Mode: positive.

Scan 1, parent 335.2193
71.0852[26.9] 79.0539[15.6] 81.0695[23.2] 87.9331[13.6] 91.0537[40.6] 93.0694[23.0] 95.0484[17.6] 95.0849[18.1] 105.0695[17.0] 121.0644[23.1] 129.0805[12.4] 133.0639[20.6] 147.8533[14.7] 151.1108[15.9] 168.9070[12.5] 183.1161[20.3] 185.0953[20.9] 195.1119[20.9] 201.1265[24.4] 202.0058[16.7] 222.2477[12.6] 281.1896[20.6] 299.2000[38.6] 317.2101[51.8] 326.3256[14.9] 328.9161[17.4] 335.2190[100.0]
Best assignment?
Best ion formula, uncertain: C18H32NaO4+. Another ion of the same compound would help confirm this. Observed at 115 s. Collision energy 35.

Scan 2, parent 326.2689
59.0489[51.5][C3H7O+] 87.0438[30.8][C4H7O2+] 98.9836[100.0] 186.2207[44.2][C12H28N+ (C7H8O3 lost)]
Best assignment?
The ion is C19H36NO3+. This scan alone may not settle the call. Estimated probability 0.97. Observed at 115 s. Collision energy 35.

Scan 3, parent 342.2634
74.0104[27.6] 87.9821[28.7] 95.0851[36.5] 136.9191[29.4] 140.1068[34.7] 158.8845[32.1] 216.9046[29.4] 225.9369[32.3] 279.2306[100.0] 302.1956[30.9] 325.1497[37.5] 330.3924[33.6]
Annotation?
Best ion formula, uncertain: C19H36NO4+. Much of the strong signal is not assigned to this ion. Observed at 115 s. Collision energy 35.

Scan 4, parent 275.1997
67.0421[51.4] 105.0695[59.8][C8H9+ (C10H18O2 lost)] 119.0848[57.1][C9H11+ (C9H16O2 lost)] 145.1008[75.8][C11H13+ (C7H14O2 lost)] 275.1992[100.0][precursor]
Identity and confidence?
C18H27O2+; most likely C18H26O2 as [M+H]+. No structure assigned. Estimated probability 0.73. Observed at 116 s. Collision energy 35.
Possible structures for C18H26O2 [M+H]+ (probability): 0.14 Solwaric acid B, CC=Cc1cc(C)ccc1CCCCCCCC(=O)O; 0.04 Solwaric acid A, C=CCc1cc(C)ccc1CCCCCCCC(=O)O; 0.04 [(E)-6-(4-methylphenyl)hept-2-en-2-yl] 2-methylpropanoate, CC(=CCCC(C)c1ccc(C)cc1)OC(=O)C(C)C; 0.78 other

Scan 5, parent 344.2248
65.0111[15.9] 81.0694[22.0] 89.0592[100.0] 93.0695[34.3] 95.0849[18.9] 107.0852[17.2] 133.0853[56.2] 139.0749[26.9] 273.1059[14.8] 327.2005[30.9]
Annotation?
No annotation. Observed at 118 s. Collision energy 35.

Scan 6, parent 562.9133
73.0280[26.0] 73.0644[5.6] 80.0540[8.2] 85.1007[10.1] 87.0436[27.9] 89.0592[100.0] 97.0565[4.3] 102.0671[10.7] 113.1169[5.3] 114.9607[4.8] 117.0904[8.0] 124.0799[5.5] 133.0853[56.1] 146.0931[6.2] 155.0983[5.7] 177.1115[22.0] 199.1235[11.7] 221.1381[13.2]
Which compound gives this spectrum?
Unassigned. The spectrum may be mixed. Observed at 119 s. Collision energy 35.

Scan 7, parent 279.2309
57.0696[12.6][C4H9+] 67.0539[41.1][C5H7+] 69.0695[11.8][C5H9+] 79.0538[17.8][C6H7+] 81.0695[47.1][C6H9+ (C12H22O2 lost)] 83.0850[6.3][C6H11+ (C12H20O2 lost)] 91.0538[14.1][C7H7+ (C11H24O2 lost)] 93.0694[51.7][C7H9+ (C11H22O2 lost)] 94.9801[5.3] 95.0487[6.0][C6H7O+ (C12H24O lost)] 95.0851[48.5][C7H11+ (C11H20O2 lost)] 105.0695[5.8][C8H9+ (C10H22O2 lost)] 107.0850[43.1][C8H11+ (C10H20O2 lost)] 109.1007[15.0][C8H13+ (C10H18O2 lost)] 117.8741[4.8] 121.1007[23.6][C9H13+ (C9H18O2 lost)] 123.1163[5.1][C9H15+ (C9H16O2 lost)] 131.0849[12.2][C10H11+ (C8H20O2 lost)] 133.1004[6.5][C10H13+ (C8H18O2 lost)] 135.0798[7.8][C9H11O+ (C9H20O lost)] 135.1163[17.1][C10H15+ (C8H16O2 lost)] 137.1320[8.0][C10H17+ (C8H14O2 lost)] 139.0016[4.4] 145.1006[8.0][C11H13+ (C7H18O2 lost)] 149.0227[45.0] 149.0955[23.9][C10H13O+ (C8H18O lost)] 149.1321[4.6][C11H17+ (C7H14O2 lost)] 155.1331[5.9] 167.1060[6.1][C10H15O2+ (C8H16 lost)] 173.0507[8.4] 219.0562[100.0] 219.2097[8.0][C16H27+ (C2H4O2 lost)] 243.2102[10.3][C18H27+ (2 H2O lost)] 261.2208[11.2][C18H29O+ (H2O lost)] 274.3069[5.7] 279.2301[12.2][precursor]
What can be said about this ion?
The ion is C18H31O2+. Estimated probability 1.00. Observed at 119 s. Collision energy 35.

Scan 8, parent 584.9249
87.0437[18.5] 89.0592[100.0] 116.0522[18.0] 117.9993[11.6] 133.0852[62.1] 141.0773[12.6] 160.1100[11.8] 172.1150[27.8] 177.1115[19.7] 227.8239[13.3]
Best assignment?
Likely multiply charged ion. Another ion of the same compound would help confirm this. Estimated probability 0.90. Observed at 120 s. Collision energy 35.

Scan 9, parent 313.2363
93.0695[100.0][C7H9+] 101.0794[56.2] 107.0850[55.5][C8H11+] 109.1006[54.2][C8H13+] 110.0257[55.6] 118.1184[65.5] 211.9895[54.3] 277.2153[96.7][C18H29O2+ (2 H2O lost)]
What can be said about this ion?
Best ion formula, uncertain: C18H33O4+. Estimated probability 0.89. Observed at 121 s. Collision energy 35.

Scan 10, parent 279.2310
57.0696[13.8][C4H9+] 67.0538[39.5][C5H7+] 69.0695[5.9][C5H9+] 78.9573[6.0] 79.0539[23.1][C6H7+] 81.0694[38.7][C6H9+ (C12H22O2 lost)] 91.0537[10.3][C7H7+ (C11H24O2 lost)] 93.0694[47.8][C7H9+ (C11H22O2 lost)] 95.0850[24.8][C7H11+ (C11H20O2 lost)] 105.0692[7.6][C8H9+ (C10H22O2 lost)] 107.0850[40.3][C8H11+ (C10H20O2 lost)] 109.1007[11.5][C8H13+ (C10H18O2 lost)] 117.0694[6.3][C9H9+ (C9H22O2 lost)] 121.1006[31.4][C9H13+ (C9H18O2 lost)] 131.0849[18.2][C10H11+ (C8H20O2 lost)] 135.0800[10.7][C9H11O+ (C9H20O lost)] 135.1161[8.2][C10H15+ (C8H16O2 lost)] 145.1004[11.8][C11H13+ (C7H18O2 lost)] 146.1262[6.2] 149.0227[54.7] 149.0954[20.9][C10H13O+ (C8H18O lost)] 152.1730[5.5] 159.1163[5.5] 163.1110[8.7][C11H15O+ (C7H16O lost)] 167.1065[5.6][C10H15O2+ (C8H16 lost)] 201.0454[20.2] 219.0561[100.0] 219.2102[10.9][C16H27+ (C2H4O2 lost)] 236.9551[4.9] 243.2097[8.2][C18H27+ (2 H2O lost)] 261.2196[6.9][C18H29O+ (H2O lost)] 279.2308[5.9][precursor]
Identity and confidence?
The ion is C18H31O2+. Estimated probability 1.00. Observed at 123 s. Collision energy 35.

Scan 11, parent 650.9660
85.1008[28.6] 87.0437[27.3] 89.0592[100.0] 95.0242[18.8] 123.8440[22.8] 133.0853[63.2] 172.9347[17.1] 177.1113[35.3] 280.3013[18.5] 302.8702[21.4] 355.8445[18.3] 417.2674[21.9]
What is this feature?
Not annotated. Observed at 124 s. Collision energy 35.

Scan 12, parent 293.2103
57.0696[63.0][C4H9+] 59.0488[87.5][C3H7O+] 67.0539[70.9][C5H7+] 69.0694[37.1][C5H9+] 71.0851[29.6][C5H11+] 79.0536[40.5][C6H7+] 81.0696[61.0][C6H9+] 84.0441[34.7] 91.0536[41.4][C7H7+] 93.0693[86.6][C7H9+] 95.0850[87.9][C7H11+ (C11H18O3 lost)] 97.1009[41.7][C7H13+ (C11H16O3 lost)] 107.0850[58.6][C8H11+ (C10H18O3 lost)] 109.1003[56.9][C8H13+ (C10H16O3 lost)] 121.1005[47.9][C9H13+ (C9H16O3 lost)] 133.1003[44.0][C10H13+ (C8H16O3 lost)] 158.9309[32.5] 165.9211[29.6] 217.1949[84.7][C16H25+ (C2H4O3 lost)] 277.2150[100.0]
What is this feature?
C18H29O3+; most likely C18H28O3 as [M+H]+. No structure assigned. Estimated probability 0.91. Observed at 125 s. Collision energy 35.

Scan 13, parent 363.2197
71.0851[37.5][C5H11+] 73.0279[59.6][C3H5O2+] 75.8795[11.8] 76.9866[11.1][CHO4+] 79.9324[11.8] 81.0694[14.9][C6H9+] 85.1008[24.7][C6H13+] 90.8843[12.6] 105.0000[100.0][C3H5O2S+] 177.0210[27.6][C6H9O4S+ (C12H26O lost)] 199.8571[14.1] 205.0903[14.6] 227.8197[12.4] 329.2741[13.8]
What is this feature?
Best ion formula, uncertain: C18H35O5S+. This scan alone may not settle the call. Estimated probability 0.77. Observed at 127 s. Collision energy 35.
Possible structures for C18H34O5S [M+H]+ (probability): 0.12 CCCCCCCCCCCCOC(=O)CCS(=O)CCC(=O)O (in silico); 0.88 other

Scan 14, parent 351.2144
93.0693[11.6][C7H9+] 105.0691[5.7][C8H9+] 113.0594[7.6][C6H9O2+] 121.0642[10.8][C8H9O+] 176.1132[5.7] 262.8986[5.9] 327.3250[6.4] 333.2053[6.9][C20H29O4+ (H2O lost)] 351.2134[100.0][precursor]
Annotation?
The ion is C20H31O5+. This scan alone may not settle the call. Estimated probability 0.95. Observed at 128 s. Collision energy 35.

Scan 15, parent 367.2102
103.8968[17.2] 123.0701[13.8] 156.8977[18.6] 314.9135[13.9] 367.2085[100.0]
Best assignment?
Best ion formula, uncertain: C20H31O6+. This scan alone may not settle the call. Observed at 128 s. Collision energy 35.

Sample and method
Species: Homo sapiens
Mass spectrometer: Obitrap ID-X Tribrid
Study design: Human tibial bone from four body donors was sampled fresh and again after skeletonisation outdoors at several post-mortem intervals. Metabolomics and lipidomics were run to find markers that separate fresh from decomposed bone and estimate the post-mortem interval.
Decomposition stage: Fresh
Clinical group: deceased body donor
Material: tibial bone
Time: 2-10 days (fresh, pre-placement)
Method: HILIC, positive ESI, metabolomics
Title: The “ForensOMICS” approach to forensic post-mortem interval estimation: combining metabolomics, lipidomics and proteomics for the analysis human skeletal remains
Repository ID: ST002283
